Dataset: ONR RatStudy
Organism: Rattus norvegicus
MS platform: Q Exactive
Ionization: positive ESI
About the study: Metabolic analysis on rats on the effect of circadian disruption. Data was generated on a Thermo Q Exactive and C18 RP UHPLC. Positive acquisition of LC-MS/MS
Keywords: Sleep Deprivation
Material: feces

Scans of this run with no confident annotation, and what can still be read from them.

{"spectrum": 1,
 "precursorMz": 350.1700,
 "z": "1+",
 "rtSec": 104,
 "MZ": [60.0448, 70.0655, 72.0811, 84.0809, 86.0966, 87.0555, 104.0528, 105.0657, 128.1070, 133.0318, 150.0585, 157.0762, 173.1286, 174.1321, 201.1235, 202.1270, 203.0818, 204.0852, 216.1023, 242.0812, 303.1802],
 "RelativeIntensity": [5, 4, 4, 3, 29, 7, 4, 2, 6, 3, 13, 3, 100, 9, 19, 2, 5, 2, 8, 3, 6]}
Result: By mass alone: 87.0555 C3H7N2O+, 86.0966 C5H12N+, 60.0448 C2H6NO+. No formula scored well. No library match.

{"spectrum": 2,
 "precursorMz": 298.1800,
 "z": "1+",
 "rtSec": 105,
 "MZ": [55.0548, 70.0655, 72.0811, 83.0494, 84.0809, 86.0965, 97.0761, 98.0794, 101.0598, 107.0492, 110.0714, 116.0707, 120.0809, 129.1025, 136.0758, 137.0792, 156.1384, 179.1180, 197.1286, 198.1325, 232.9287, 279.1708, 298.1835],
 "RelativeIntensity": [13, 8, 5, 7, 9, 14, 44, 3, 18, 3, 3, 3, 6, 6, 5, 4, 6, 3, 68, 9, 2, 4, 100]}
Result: By mass alone: 120.0809 C8H10N+, 97.0761 C5H9N2+, 86.0965 C5H12N+, 84.0809 C5H10N+, 72.0811 C4H10N+, 70.0655 C4H8N+, 55.0548 C4H7+. No formula scored well. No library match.

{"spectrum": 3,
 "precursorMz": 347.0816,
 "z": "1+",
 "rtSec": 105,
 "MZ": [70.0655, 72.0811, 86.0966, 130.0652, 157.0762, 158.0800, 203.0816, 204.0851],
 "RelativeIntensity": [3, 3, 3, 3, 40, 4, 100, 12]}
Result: Candidate ion formulas, none certain: C15H15N4O4S+, score 0.33. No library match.

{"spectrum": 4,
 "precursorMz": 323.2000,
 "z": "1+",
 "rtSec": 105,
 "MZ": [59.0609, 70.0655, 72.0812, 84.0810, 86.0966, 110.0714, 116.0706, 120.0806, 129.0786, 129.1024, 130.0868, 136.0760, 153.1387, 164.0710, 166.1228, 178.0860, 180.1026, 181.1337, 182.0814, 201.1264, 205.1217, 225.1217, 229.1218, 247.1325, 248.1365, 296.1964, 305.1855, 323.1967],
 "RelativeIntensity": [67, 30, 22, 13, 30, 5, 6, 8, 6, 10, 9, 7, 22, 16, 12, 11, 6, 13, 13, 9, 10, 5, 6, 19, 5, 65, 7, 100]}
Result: By mass alone: 153.1387 C9H17N2+, 130.0868 C6H12NO2+, 120.0806 C8H10N+, 116.0706 C5H10NO2+, 86.0966 C5H12N+, 84.0810 C5H10N+, 72.0812 C4H10N+, 70.0655 C4H8N+, 59.0609 C2H7N2+. No formula scored well. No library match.

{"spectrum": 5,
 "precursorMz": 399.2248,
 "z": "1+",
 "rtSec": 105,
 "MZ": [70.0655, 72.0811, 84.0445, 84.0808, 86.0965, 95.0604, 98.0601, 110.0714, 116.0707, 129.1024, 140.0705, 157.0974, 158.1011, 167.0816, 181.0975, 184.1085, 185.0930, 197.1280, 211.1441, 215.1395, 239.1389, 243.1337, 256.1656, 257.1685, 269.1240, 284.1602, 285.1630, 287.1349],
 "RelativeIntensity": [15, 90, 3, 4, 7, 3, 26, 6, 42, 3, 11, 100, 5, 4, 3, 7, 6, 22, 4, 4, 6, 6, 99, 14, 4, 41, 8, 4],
 "label": ["C4H8N+", "C4H10N+", "", "C5H10N+", "C5H12N+", "", "C5H8NO+", "C5H8N3+", "C5H10NO2+", "", "C7H10NO2+", "C7H13N2O2+", "", "C8H11N2O2+", "", "C8H14N3O2+", "C8H13N2O3+", "C10H17N2O2+", "", "", "C12H19N2O3+", "C11H19N2O4+", "C12H22N3O3+", "", "", "C13H22N3O4+", "", "C11H19N4O5+"]}
Result: C18H31N4O6+; most likely C18H30N4O6 as [M+H]+. No structure assigned.

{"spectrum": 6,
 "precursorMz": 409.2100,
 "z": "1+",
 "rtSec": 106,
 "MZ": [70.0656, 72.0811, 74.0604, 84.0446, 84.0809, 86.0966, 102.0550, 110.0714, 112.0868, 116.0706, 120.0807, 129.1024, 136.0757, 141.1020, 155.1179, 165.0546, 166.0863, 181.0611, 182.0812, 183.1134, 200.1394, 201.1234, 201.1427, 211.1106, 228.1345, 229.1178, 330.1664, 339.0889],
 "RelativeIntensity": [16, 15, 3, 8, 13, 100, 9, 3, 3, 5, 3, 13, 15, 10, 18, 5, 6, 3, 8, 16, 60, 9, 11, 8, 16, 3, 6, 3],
 "label": ["C4H8N+", "C4H10N+", "", "C4H6NO+", "C5H10N+", "C5H12N+", "C4H8NO2+", "", "", "C5H10NO2+", "", "C6H13N2O+", "C8H10NO+", "C7H13N2O+", "C8H15N2O+", "C9H9O3+", "C9H12NO2+", "", "C9H12NO3+", "C9H15N2O2+", "C9H18N3O2+", "C9H17N2O3+", "", "", "C10H18N3O3+", "", "C14H24N3O6+ loss of C5H5N", ""]}
Result: Tentatively Asn-Ile-Tyr, CCC(C)C(NC(=O)C(N)CC(N)=O)C(=O)NC(Cc1ccc(O)cc1)C(=O)O or a related isomer (C19H28N4O6, [M+H]+). Class: Polypeptides.
Candidates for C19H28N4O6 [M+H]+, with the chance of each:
Asn-Ile-Tyr, CCC(C)C(NC(=O)C(N)CC(N)=O)C(=O)NC(Cc1ccc(O)cc1)C(=O)O: 18%
Asn-Leu-Tyr, CC(C)CC(NC(=O)C(N)CC(N)=O)C(=O)NC(Cc1ccc(O)cc1)C(=O)O: 4%
Ile-Asn-Tyr, CCC(C)C(N)C(=O)NC(CC(N)=O)C(=O)NC(Cc1ccc(O)cc1)C(=O)O: 4%
none of these: 74%

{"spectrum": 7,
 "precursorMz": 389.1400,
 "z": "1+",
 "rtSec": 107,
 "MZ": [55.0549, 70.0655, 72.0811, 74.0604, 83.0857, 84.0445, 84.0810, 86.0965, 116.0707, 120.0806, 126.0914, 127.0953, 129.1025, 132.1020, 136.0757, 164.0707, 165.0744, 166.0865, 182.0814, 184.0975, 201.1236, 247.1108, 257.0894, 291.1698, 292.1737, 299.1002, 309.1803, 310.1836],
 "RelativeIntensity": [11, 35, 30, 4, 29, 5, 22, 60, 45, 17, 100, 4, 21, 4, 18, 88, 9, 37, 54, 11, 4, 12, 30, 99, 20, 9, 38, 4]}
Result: By mass alone: 120.0806 C8H10N+, 116.0707 C5H10NO2+, 86.0965 C5H12N+, 84.0810 C5H10N+, 83.0857 C6H11+, 72.0811 C4H10N+, 70.0655 C4H8N+, 55.0549 C4H7+. No formula scored well. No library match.

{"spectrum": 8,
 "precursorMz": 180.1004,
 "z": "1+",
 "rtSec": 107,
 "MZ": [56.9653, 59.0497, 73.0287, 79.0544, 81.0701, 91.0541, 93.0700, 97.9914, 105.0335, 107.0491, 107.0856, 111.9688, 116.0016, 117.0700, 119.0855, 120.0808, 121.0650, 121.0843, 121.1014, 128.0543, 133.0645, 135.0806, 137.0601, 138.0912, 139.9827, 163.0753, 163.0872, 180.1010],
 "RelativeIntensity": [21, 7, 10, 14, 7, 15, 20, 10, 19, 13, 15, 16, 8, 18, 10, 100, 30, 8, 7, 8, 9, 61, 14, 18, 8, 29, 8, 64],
 "label": ["", "C3H7O+", "C3H5O2+", "C6H7+", "C6H9+ loss of C4H5NO2", "C7H7+ loss of C3H7NO2", "C7H9+ loss of C3H5NO2", "", "C7H5O+ loss of C3H9NO", "C7H7O+ loss of C3H7NO", "C8H11+ loss of C2H3NO2", "", "", "C9H9+ loss of CH5NO2", "C9H11+ loss of CH3NO2", "C8H10N+ loss of C2H4O2", "C8H9O+ loss of C2H5NO", "", "C9H13+ loss of CHNO2", "", "C9H9O+ loss of CH5NO", "C9H11O+ loss of CH3NO", "C8H9O2+ loss of C2H5N", "C8H12NO+ loss of C2H2O", "", "C10H11O2+ loss of NH3", "", "precursor"]}
Result: Ion formula probably C10H14NO2+. May be an in-source fragment.

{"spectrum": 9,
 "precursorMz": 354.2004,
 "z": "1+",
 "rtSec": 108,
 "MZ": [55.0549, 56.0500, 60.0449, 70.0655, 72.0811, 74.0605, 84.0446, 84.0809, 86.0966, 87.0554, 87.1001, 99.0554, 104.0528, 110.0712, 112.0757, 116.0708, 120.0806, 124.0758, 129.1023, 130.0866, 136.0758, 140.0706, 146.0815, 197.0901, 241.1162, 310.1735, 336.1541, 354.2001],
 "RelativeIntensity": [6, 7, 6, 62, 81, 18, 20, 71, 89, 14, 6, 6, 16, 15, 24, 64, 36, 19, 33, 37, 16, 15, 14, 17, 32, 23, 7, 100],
 "label": ["C4H7+", "C3H6N+", "C2H6NO+", "C4H8N+", "C4H10N+", "C3H8NO+", "C4H6NO+", "C5H10N+", "C5H12N+", "C3H7N2O+", "", "C4H7N2O+", "", "C5H8N3+", "C6H10NO+", "C5H10NO2+", "C8H10N+", "C7H10NO+", "C6H13N2O+", "C6H12NO2+", "C8H10NO+", "C7H10NO2+", "C6H12NO3+", "C7H14N2NaO3+", "C9H18N2NaO4+", "C13H25N3NaO4+ loss of C2H4O", "", "precursor"]}
Result: C15H29N3NaO5+; most likely C15H29N3O5 as [M+Na]+. No structure assigned.

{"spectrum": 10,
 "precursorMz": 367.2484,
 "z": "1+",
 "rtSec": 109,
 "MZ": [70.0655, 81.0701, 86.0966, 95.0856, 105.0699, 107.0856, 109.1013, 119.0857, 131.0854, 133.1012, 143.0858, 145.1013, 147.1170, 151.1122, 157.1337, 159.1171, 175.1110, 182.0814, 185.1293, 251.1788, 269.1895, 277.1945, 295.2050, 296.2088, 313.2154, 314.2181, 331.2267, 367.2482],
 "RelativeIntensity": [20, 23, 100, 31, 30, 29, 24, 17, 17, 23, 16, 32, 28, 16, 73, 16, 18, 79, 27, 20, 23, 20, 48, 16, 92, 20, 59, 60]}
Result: Neutral losses: 2 H2O to 331.2267, 3 H2O to 313.2154. By mass alone: 159.1171 C12H15+, 147.1170 C11H15+, 145.1013 C11H13+, 143.0858 C11H11+, 133.1012 C10H13+, 131.0854 C10H11+, 119.0857 C9H11+, 109.1013 C8H13+, 107.0856 C8H11+, 105.0699 C8H9+, 95.0856 C7H11+, 86.0966 C5H12N+, 81.0701 C6H9+, 70.0655 C4H8N+. No formula scored well. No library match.

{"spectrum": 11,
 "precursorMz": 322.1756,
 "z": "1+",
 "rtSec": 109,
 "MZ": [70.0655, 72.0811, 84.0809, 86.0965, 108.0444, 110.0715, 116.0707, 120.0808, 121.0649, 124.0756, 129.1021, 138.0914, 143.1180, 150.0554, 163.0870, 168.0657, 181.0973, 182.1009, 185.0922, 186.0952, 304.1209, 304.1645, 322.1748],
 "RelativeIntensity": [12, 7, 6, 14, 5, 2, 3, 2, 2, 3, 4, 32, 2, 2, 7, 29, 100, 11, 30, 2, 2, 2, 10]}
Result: Candidate ion formulas, none certain: C16H24N3O4+, score 0.88. The first would be C16H23N3O4 as [M+H]+. Under C16H24N3O4+: fragments: 185.0922 C8H13N2O3+, 181.0973 C9H13N2O2+, 168.0657 C8H10NO3+, 163.0870 C9H11N2O+, 138.0914 C8H12NO+, 129.1021 C6H13N2O+, 108.0444 C6H6NO+, 86.0965 C5H12N+, 84.0809 C5H10N+, 72.0811 C4H10N+, 70.0655 C4H8N+. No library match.

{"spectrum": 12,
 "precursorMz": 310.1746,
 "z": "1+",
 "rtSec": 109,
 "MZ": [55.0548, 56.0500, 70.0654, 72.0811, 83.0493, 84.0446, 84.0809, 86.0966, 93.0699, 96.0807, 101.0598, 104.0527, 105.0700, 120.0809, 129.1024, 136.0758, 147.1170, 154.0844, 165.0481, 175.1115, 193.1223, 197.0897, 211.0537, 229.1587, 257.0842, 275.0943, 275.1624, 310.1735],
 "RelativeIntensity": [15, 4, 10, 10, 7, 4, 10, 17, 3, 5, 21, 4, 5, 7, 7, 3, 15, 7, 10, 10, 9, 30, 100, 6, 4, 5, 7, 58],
 "label": ["C4H7+", "", "C4H8N+", "C4H10N+", "C5H7O+", "", "C5H10N+", "C5H12N+", "", "C6H10N+", "C5H9O2+", "", "C8H9+", "C8H10N+", "C6H13N2O+", "", "C11H15+", "C6H13NNaO2+", "", "C12H15O+", "C12H17O2+", "C7H14N2NaO3+", "", "", "", "", "", "precursor"]}
Result: C13H25N3NaO4+; most likely C13H25N3O4 as [M+Na]+. No structure assigned. A better scan would help confirm this.

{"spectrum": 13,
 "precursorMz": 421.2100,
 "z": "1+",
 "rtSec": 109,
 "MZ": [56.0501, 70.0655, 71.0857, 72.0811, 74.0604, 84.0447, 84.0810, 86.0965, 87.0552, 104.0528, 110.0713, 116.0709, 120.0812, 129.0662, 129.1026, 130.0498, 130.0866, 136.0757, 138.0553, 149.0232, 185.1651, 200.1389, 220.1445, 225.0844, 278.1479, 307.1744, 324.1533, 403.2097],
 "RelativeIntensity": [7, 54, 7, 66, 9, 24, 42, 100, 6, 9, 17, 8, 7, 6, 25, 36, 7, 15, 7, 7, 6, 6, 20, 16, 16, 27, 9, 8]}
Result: By mass alone: 130.0498 C5H8NO3+, 120.0812 C8H10N+, 116.0709 C5H10NO2+, 87.0552 C3H7N2O+, 86.0965 C5H12N+, 84.0810 C5H10N+, 84.0447 C4H6NO+, 74.0604 C3H8NO+, 72.0811 C4H10N+, 71.0857 C5H11+, 70.0655 C4H8N+, 56.0501 C3H6N+. No formula scored well. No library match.

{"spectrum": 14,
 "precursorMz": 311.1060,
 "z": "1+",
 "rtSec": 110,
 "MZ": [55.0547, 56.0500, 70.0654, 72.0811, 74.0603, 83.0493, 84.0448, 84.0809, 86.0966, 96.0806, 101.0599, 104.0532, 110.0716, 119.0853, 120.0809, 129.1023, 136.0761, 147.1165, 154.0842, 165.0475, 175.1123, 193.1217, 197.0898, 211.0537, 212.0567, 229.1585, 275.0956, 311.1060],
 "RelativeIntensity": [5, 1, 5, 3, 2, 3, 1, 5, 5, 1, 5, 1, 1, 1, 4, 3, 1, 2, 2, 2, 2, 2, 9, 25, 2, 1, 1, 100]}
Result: By mass alone: 147.1165 C11H15+, 120.0809 C8H10N+, 86.0966 C5H12N+, 84.0809 C5H10N+, 84.0448 C4H6NO+, 74.0603 C3H8NO+, 72.0811 C4H10N+, 70.0654 C4H8N+, 55.0547 C4H7+. No formula scored well. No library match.

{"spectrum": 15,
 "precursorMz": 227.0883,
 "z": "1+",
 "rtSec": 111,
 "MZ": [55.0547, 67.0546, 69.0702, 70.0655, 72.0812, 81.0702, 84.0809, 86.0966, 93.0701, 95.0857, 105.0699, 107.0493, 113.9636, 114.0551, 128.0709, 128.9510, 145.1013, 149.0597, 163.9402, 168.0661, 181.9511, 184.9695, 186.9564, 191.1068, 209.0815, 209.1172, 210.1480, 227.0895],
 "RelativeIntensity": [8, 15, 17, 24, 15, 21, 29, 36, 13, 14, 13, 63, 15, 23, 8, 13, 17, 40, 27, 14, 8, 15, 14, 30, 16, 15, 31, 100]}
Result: By mass alone: 95.0857 C7H11+, 81.0702 C6H9+, 69.0702 C5H9+, 67.0546 C5H7+, 55.0547 C4H7+. No formula scored well. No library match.
